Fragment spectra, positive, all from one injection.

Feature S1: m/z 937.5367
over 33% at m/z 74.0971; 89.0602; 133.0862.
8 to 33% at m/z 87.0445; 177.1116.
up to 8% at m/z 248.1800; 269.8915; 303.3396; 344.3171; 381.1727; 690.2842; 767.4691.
Ion formula probably C46H81O19+. (p = 0.79). RT = 300 s.
Assigned peaks: 133.0862 C6H13O3+; 89.0602 C4H9O2+; 87.0445 C4H7O2+

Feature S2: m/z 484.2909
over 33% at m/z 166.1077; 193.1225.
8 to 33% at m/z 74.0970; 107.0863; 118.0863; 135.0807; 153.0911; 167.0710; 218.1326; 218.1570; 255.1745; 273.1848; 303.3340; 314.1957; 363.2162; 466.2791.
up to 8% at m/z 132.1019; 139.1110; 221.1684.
Ion formula probably C25H42NO8+. (p = 0.82). RT = 310 s.
Assigned peaks: 273.1848 C18H25O2+; 255.1745 C18H23O+; 193.1225 C12H17O2+; 167.0710 C9H11O3+; 166.1077 C6H16NO4+; 153.0911 C9H13O2+; 135.0807 C9H11O+; 132.1019 C6H14NO2+; 118.0863 C5H12NO2+; 107.0863 C8H11+; 74.0970 C4H12N+

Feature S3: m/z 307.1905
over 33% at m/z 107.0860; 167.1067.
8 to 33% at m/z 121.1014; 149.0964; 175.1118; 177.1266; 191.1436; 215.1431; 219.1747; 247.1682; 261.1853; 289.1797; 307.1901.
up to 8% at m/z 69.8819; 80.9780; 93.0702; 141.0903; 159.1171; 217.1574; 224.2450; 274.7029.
Ion formula probably C18H27O4+. The call may need more than this one scan. (p = 0.81). RT = 340 s.
Assigned peaks: 307.1901 C18H27O4+ (precursor); 261.1853 C17H25O2+ loss of CH2O2; 219.1747 C15H23O+ loss of C3H4O3; 215.1431 C15H19O+ loss of C3H8O3; 191.1436 C13H19O+ loss of C5H8O3; 175.1118 C12H15O+ loss of C6H12O3; 167.1067 C10H15O2+ loss of C8H12O2; 159.1171 C12H15+ loss of C6H12O4; 149.0964 C10H13O+ loss of C8H14O3; 121.1014 C9H13+ loss of C9H14O4; 107.0860 C8H11+; 93.0702 C7H9+

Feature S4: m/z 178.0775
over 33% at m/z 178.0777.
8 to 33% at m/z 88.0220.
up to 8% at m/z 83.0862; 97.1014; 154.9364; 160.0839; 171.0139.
Formula: undetermined. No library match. RT = 347 s

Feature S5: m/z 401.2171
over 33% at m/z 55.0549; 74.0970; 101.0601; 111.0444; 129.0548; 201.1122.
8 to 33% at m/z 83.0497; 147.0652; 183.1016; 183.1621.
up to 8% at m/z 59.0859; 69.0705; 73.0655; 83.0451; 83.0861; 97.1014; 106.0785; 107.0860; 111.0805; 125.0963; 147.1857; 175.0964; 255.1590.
The ion is C20H33O8+. (p = 1.00). RT = 408 s.
Assigned peaks: 201.1122 C10H17O4+; 183.1016 C10H15O3+; 147.0652 C6H11O4+; 129.0548 C6H9O3+; 125.0963 C8H13O+; 111.0444 C6H7O2+; 101.0601 C5H9O2+; 83.0861 C6H11+; 83.0497 C5H7O+; 55.0549 C4H7+

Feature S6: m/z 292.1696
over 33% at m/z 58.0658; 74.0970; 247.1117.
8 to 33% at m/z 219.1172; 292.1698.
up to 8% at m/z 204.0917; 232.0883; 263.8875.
Tentatively Cotriptyline, CN(C)CC(=O)C=C1c2ccccc2CCc2ccccc21 (C20H21NO, [M+H]+). (p = 0.52). RT = 355 s.
Chance of each structure for C20H21NO [M+H]+: Cotriptyline, CN(C)CC(=O)C=C1c2ccccc2CCc2ccccc21 (0.52); 2-(2,5-diphenylfuran-3-yl)-N,N-dimethylethanamine, CN(C)CCc1cc(-c2ccccc2)oc1-c1ccccc1 (0.24); something else (0.24)
Assigned peaks: 292.1698 C20H22NO+ (precursor); 247.1117 C18H15O+ loss of C2H7N; 219.1172 C17H15+ loss of C3H7NO; 74.0970 C4H12N+; 58.0658 C3H8N+

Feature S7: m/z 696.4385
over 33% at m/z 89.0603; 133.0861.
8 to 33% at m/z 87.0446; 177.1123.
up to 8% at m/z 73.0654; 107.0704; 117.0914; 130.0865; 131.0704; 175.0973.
Likely HO-PEG15-OH, OCCOCCOCCOCCOCCOCCOCCOCCOCCOCCOCCOCCOCCOCCOCCO (C30H62O16, [M+NH4]+). Likely class: Organooxygen compounds. (p = 0.89). RT = 283 s.
Chance of each structure for C30H62O16 [M+NH4]+: HO-PEG15-OH, OCCOCCOCCOCCOCCOCCOCCOCCOCCOCCOCCOCCOCCOCCOCCO (0.89); something else (0.11)
Assigned peaks: 177.1123 C8H17O4+ (piece *CCOCCOCCOCCO); 133.0861 C6H13O3+ (piece *CCOCCOCCO); 89.0603 C4H9O2+ (piece *CCOCCO); 87.0446 C4H7O2+

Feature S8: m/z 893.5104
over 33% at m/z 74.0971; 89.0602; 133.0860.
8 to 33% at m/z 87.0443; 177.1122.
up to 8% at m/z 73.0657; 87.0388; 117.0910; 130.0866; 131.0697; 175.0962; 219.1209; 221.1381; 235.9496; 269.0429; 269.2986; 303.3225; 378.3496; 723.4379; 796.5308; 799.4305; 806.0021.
Small ions: 133.0860 C6H13O3+, 89.0602 C4H9O2+, 87.0443 C4H7O2+, 74.0971 C4H12N+. Often a marker: 133.0860 (polyethylene glycol unit), 89.0602 (polyethylene glycol unit); isomers are possible. Formula: undetermined. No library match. RT = 292 s

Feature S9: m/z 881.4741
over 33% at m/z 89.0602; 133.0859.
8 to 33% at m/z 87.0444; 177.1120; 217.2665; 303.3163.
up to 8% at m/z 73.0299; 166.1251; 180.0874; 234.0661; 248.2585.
Small ions: 133.0859 C6H13O3+, 89.0602 C4H9O2+, 87.0444 C4H7O2+. Often a marker: 133.0859 (polyethylene glycol unit), 89.0602 (polyethylene glycol unit); isomers are possible. Formula: undetermined. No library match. RT = 299 s

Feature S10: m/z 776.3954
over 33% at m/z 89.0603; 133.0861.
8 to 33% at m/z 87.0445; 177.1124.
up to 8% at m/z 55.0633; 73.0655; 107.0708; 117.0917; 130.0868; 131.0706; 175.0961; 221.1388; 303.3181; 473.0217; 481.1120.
Tentatively O=S(=O)(O)OCCOCCOCCOCCOCCOCCOCCOCCOCCOCCOCCOCCOCCOCCOCCO (C30H62O19S, [M+NH4]+). (p = 0.52). RT = 282 s.
Chance of each structure for C30H62O19S [M+NH4]+: O=S(=O)(O)OCCOCCOCCOCCOCCOCCOCCOCCOCCOCCOCCOCCOCCOCCOCCO (0.52); something else (0.48)
Assigned peaks: 177.1124 C8H17O4+; 133.0861 C6H13O3+; 89.0603 C4H9O2+; 87.0445 C4H7O2+

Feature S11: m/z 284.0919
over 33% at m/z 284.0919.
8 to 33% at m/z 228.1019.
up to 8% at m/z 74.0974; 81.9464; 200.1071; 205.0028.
Ion formula probably C16H14NO4+. (p = 0.76). RT = 376 s.
Chance of each structure for C16H13NO4 [M+H]+: 4-methoxy-2-(3-methoxyphenyl)-1-oxidoindol-1-ium-3-one, COc1cccc(C2=[N+]([O-])c3cccc(OC)c3C2=O)c1 (0.08); 5,7-dihydroxy-3-(4-hydroxyphenyl)-1-methylquinolin-4-one, Cn1cc(-c2ccc(O)cc2)c(=O)c2c(O)cc(O)cc21 (0.03); 4-methoxy-2-(2-methoxyphenyl)-1-oxidoindol-1-ium-3-one, COc1ccccc1C1=[N+]([O-])c2cccc(OC)c2C1=O (0.03); something else (0.86)
Assigned peaks: 284.0919 C16H14NO4+ (precursor); 228.1019 C14H14NO2+ loss of C2O2; 200.1071 C13H14NO+ loss of C3O3

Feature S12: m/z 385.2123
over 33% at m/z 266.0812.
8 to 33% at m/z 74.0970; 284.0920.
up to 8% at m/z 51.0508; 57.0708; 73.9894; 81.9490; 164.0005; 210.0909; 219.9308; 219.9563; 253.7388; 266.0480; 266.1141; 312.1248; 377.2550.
Small ions: 74.0970 C4H12N+. Ranked ion formulas (unconfirmed): C22H29N2O4+ 0.13. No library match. RT = 404 s

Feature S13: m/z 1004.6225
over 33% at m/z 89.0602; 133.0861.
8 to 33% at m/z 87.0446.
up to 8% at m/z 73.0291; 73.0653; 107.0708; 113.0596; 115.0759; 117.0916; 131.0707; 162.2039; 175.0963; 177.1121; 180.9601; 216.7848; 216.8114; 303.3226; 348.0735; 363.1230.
Likely OCCOCCOCCOCCOCCOCCOCCOCCOCCOCCOCCOCCOCCOCCOCCOCCOCCOCCOCCOCCOCCOCCO (C44H90O23, [M+NH4]+). Likely class: Organooxygen compounds. (p = 0.74). RT = 296 s.
Chance of each structure for C44H90O23 [M+NH4]+: OCCOCCOCCOCCOCCOCCOCCOCCOCCOCCOCCOCCOCCOCCOCCOCCOCCOCCOCCOCCOCCOCCO (0.74); something else (0.26)
Assigned peaks: 177.1121 C8H17O4+ (piece *CCOCCOCCOCCO); 133.0861 C6H13O3+ (piece *CCOCCOCCO); 89.0602 C4H9O2+ (piece *CCOCCO); 87.0446 C4H7O2+

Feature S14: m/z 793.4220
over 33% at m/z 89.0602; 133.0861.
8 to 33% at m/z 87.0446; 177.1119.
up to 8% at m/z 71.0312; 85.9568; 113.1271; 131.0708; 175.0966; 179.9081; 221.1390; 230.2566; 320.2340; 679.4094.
Small ions: 133.0861 C6H13O3+, 89.0602 C4H9O2+, 87.0446 C4H7O2+. Often a marker: 133.0861 (polyethylene glycol unit), 89.0602 (polyethylene glycol unit); isomers are possible. Formula: undetermined. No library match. RT = 282 s

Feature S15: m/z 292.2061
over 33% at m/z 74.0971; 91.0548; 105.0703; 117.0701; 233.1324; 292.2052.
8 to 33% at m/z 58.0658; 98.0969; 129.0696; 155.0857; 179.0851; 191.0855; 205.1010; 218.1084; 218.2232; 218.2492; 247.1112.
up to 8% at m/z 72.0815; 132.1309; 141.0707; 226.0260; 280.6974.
Likely formula C21H25N ([M+H]+, ion C21H26N+). (p = 0.74). RT = 363 s.
Chance of each structure for C21H25N [M+H]+: CCN(C)CCC=C1c2ccccc2CCc2ccccc21 (0.21); CC(C)NCCC=C1c2ccccc2CCc2ccccc21 (0.16); something else (0.63)
Assigned peaks: 292.2052 C21H26N+ (precursor); 233.1324 C18H17+ loss of C3H9N; 205.1010 C16H13+ loss of C5H13N; 191.0855 C15H11+ loss of C6H15N; 155.0857 C12H11+ loss of C9H15N; 141.0707 C11H9+ loss of C10H17N; 129.0696 C10H9+ loss of C11H17N; 117.0701 C9H9+ loss of C12H17N; 105.0703 C8H9+ loss of C13H17N; 98.0969 C6H12N+ loss of C15H14; 91.0548 C7H7+; 74.0971 C4H12N+; 72.0815 C4H10N+; 58.0658 C3H8N+

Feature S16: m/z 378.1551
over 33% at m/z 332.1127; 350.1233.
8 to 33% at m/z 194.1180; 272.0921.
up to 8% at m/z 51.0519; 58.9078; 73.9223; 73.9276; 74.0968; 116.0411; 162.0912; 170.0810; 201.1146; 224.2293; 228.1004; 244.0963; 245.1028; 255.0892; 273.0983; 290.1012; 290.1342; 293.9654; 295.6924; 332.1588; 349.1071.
Ion formula probably C19H24NO7+. RT = 281 s

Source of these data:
Acquired on: Q Exactive HF
Preparation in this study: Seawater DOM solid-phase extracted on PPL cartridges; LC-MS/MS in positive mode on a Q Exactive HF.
Run type: pooled QC
Method: LC-MS/MS positive mode, Q Exactive HF
Project: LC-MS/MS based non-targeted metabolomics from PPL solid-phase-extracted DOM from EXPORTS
